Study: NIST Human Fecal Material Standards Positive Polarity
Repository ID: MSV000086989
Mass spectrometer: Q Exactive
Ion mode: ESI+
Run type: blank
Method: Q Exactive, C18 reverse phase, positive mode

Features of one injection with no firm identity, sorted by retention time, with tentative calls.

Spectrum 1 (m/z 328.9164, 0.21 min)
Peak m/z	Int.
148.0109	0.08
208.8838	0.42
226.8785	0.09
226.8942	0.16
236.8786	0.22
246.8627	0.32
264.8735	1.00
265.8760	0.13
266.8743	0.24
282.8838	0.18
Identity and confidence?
Likely inorganic or metal-containing ion.

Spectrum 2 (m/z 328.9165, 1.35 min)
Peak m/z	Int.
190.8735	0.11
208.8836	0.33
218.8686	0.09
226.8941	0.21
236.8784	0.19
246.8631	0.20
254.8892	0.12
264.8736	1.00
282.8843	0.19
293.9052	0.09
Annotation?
Likely inorganic or metal-containing ion.

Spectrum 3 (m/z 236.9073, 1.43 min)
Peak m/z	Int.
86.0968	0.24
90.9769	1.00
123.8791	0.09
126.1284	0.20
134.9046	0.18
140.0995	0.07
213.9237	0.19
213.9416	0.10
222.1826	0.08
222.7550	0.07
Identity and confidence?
Likely inorganic or metal-containing ion.

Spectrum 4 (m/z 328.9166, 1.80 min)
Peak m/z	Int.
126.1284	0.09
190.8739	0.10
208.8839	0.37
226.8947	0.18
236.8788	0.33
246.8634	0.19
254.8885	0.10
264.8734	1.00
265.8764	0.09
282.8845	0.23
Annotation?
Likely inorganic or metal-containing ion.

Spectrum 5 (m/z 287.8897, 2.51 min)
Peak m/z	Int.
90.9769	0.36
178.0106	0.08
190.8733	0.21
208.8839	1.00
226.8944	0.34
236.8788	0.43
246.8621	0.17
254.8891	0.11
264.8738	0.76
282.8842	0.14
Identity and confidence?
Likely inorganic or metal-containing ion.

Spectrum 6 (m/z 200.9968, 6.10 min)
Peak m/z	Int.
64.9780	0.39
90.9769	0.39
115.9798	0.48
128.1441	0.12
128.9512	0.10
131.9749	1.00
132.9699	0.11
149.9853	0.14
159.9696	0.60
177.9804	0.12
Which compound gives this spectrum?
Likely inorganic or metal-containing ion.

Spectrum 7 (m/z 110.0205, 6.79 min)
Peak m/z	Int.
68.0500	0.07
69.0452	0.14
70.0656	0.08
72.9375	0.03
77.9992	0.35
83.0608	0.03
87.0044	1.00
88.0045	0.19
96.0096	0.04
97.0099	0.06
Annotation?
Likely magnesium adduct ion: MgC2H4N3O+.
